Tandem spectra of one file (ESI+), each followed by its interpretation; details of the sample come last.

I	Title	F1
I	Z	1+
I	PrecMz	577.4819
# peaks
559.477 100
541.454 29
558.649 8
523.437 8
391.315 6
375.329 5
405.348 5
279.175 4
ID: The ion is C36H65O5+. A better scan would help confirm this. Retention time: 8.9 min.

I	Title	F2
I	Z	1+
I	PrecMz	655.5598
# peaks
301.211 100 "C15H29N2O4+"
375.181 18
573.419 9
104.992 8
162.929 7
608.455 7
200.776 7
294.030 7
632.274 6
107.952 6
ID: Best ion formula, uncertain: C38H75N2O6+. A better scan would help confirm this. Retention time: 8.9 min.

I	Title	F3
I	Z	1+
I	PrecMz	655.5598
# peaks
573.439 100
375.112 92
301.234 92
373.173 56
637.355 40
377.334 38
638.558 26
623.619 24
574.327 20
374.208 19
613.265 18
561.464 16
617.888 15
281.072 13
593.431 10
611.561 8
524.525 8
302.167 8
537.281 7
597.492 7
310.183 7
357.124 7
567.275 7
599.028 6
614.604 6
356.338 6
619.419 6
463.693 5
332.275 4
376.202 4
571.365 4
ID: Best ion formula, uncertain: C38H75N2O6+. A better scan would help confirm this. Retention time: 8.9 min.

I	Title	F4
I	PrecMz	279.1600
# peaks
149.023 100 "C8H5O3+"
95.085 47 "C7H11+"
261.221 45
137.132 35 "C10H17+"
109.101 31 "C8H13+"
123.117 30 "C9H15+"
209.153 17 "C13H21O2+"
151.148 15 "C11H19+"
195.138 13 "C12H19O2+"
135.117 12 "C10H15+"
173.133 11 "C13H17+"
223.169 10 "C14H23O2+"
149.132 10 "C11H17+"
121.101 9 "C9H13+"
243.211 9
181.122 8 "C11H17O2+"
163.112 7 "C11H15O+"
177.128 7 "C12H17O+"
191.143 6 "C13H19O+"
187.149 6 "C14H19+"
163.148 5 "C12H19+"
147.117 5 "C11H15+"
149.097 5 "C10H13O+"
179.143 5 "C12H19O+"
161.132 5 "C12H17+"
159.117 5 "C12H15+"
133.101 4 "C10H13+"
93.070 4 "C7H9+"
153.128 4 "C10H17O+"
165.163 4 "C12H21+"
107.085 4 "C8H11+"
ID: Ion C16H23O4+, likely [M+H]+ of C16H22O4; structure open. Class: Benzene and substituted derivatives. Retention time: 8.9 min.
Ranked candidates for C16H22O4 [M+H]+: Dibutyl phthalate, CCCCOC(=O)c1ccccc1C(=O)OCCCC 0.30; Diisobutyl phthalate, CC(C)COC(=O)c1ccccc1C(=O)OCC(C)C 0.10; MEHP, CCCCC(CC)COC(=O)c1ccccc1C(=O)O 0.04; not listed 0.56

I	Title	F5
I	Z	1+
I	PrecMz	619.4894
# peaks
619.491 100 "C36H68NaO6+ (precursor)"
339.250 67 "C18H36NaO4+"
337.235 5 "C18H34NaO4+"
ID: Best ion formula, uncertain: C36H68NaO6+. A better scan would help confirm this. Retention time: 8.9 min.

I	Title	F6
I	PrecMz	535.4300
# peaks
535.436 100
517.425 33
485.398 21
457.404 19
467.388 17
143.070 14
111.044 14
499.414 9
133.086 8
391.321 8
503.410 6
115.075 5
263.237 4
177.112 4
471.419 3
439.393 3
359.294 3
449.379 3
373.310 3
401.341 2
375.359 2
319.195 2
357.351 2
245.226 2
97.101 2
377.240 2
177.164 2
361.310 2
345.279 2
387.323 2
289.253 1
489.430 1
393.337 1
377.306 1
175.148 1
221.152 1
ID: Low-mass fragments fit 143.070 C7H11O3+, 133.086 C6H13O3+, 115.075 C6H11O2+, 111.044 C6H7O2+, 97.101 C7H13+. Formula: undetermined. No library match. Retention time: 9.0 min.

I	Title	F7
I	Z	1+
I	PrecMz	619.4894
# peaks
619.491 100 "C36H68NaO6+ (precursor)"
339.250 65 "C18H36NaO4+"
337.235 5 "C18H34NaO4+"
ID: Best ion formula, uncertain: C36H68NaO6+. A better scan would help confirm this. Retention time: 9.1 min.

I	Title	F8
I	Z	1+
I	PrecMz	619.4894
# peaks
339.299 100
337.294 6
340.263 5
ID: Best ion formula, uncertain: C36H68NaO6+. A better scan would help confirm this. Some main peaks are unassigned, so the spectrum may be mixed. Retention time: 9.1 min.

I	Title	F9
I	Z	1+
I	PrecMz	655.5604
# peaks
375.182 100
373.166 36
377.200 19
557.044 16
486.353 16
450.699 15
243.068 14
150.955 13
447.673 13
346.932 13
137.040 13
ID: Best ion formula, uncertain: C38H75N2O6+. A better scan would help confirm this. Retention time: 9.1 min.

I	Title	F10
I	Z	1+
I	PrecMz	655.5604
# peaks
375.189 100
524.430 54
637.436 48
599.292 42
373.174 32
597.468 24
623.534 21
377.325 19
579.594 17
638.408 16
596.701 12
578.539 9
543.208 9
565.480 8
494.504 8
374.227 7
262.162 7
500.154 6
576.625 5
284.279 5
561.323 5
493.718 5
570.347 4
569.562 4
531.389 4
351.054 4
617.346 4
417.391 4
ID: Best ion formula, uncertain: C38H75N2O6+. A better scan would help confirm this. Retention time: 9.1 min.

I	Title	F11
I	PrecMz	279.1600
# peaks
149.023 100 "C8H5O3+"
95.085 33 "C7H11+"
137.132 26 "C10H17+"
109.101 24 "C8H13+"
123.117 23 "C9H15+"
261.221 21
209.153 13 "C13H21O2+"
173.132 11 "C13H17+"
151.148 10 "C11H19+"
223.169 8 "C14H23O2+"
195.137 7 "C12H19O2+"
135.117 7 "C10H15+"
187.148 7 "C14H19+"
121.101 7 "C9H13+"
177.128 7 "C12H17O+"
243.211 6
149.133 5 "C11H17+"
191.144 5
133.100 5 "C10H13+"
ID: Ion C16H23O4+, likely [M+H]+ of C16H22O4; structure open. Class: Benzene and substituted derivatives. Retention time: 9.1 min.
Ranked candidates for C16H22O4 [M+H]+: Dibutyl phthalate, CCCCOC(=O)c1ccccc1C(=O)OCCCC 0.30; Diisobutyl phthalate, CC(C)COC(=O)c1ccccc1C(=O)OCC(C)C 0.10; MEHP, CCCCC(CC)COC(=O)c1ccccc1C(=O)O 0.04; not listed 0.56

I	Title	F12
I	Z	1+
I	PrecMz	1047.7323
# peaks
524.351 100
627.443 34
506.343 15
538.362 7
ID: The ion is C52H109N2O14P2+. A better scan would help confirm this. Some main peaks are unassigned, so the spectrum may be mixed. Retention time: 9.2 min.

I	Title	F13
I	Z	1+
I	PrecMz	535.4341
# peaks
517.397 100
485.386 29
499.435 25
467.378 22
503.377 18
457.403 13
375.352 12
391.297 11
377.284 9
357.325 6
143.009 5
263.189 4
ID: Best ion formula, uncertain: C33H59O5+. A better scan would help confirm this. Some main peaks are unassigned, so the spectrum may be mixed. Retention time: 9.2 min.

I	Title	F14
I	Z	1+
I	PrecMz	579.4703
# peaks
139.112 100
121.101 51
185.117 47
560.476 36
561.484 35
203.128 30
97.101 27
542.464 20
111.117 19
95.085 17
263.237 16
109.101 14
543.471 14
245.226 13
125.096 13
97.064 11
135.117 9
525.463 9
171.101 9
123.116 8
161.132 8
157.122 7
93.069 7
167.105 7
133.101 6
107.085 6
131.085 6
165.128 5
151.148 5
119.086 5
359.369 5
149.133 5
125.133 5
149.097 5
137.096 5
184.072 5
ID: Low-mass fragments fit 161.132 C12H17+, 157.122 C9H17O2+, 151.148 C11H19+, 139.112 C9H15O+, 135.117 C10H15+, 133.101 C10H13+, 131.085 C10H11+, 125.096 C8H13O+, 123.116 C9H15+, 121.101 C9H13+, 119.086 C9H11+, 111.117 C8H15+, 109.101 C8H13+, 107.085 C8H11+, 97.101 C7H13+, 97.064 C6H9O+, 95.085 C7H11+, 93.069 C7H9+. Tentative formulas, best first: C34H63N2O5+ (score 0.32, explains 87%). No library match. Retention time: 9.2 min.

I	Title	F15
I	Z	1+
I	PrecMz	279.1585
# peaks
149.023 100 "C8H5O3+"
95.085 34 "C7H11+"
109.101 23 "C8H13+"
137.132 20 "C10H17+"
123.117 19 "C9H15+"
261.221 14
209.154 10 "C13H21O2+"
135.117 9 "C10H15+"
173.132 9 "C13H17+"
195.138 8 "C12H19O2+"
151.148 8 "C11H19+"
121.101 7 "C9H13+"
147.117 6 "C11H15+"
149.133 6 "C11H17+"
243.211 5
177.127 4 "C12H17O+"
ID: Ion C16H23O4+, likely [M+H]+ of C16H22O4; structure open. Class: Benzene and substituted derivatives. Retention time: 9.3 min.
Ranked candidates for C16H22O4 [M+H]+: Dibutyl phthalate, CCCCOC(=O)c1ccccc1C(=O)OCCCC 0.30; Diisobutyl phthalate, CC(C)COC(=O)c1ccccc1C(=O)OCC(C)C 0.10; MEHP, CCCCC(CC)COC(=O)c1ccccc1C(=O)O 0.04; not listed 0.56

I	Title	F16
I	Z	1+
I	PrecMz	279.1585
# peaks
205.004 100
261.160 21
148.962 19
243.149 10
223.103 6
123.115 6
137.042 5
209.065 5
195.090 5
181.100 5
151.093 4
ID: The ion is C16H23O4+. A better scan would help confirm this. Some main peaks are unassigned, so the spectrum may be mixed. Retention time: 9.3 min.

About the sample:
Source: Homo sapiens
Acquired on: LTQ Velos ETD
Clinical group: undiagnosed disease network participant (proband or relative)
Method: LC-MS/MS lipidomics, positive mode
Material: blood plasma
Study: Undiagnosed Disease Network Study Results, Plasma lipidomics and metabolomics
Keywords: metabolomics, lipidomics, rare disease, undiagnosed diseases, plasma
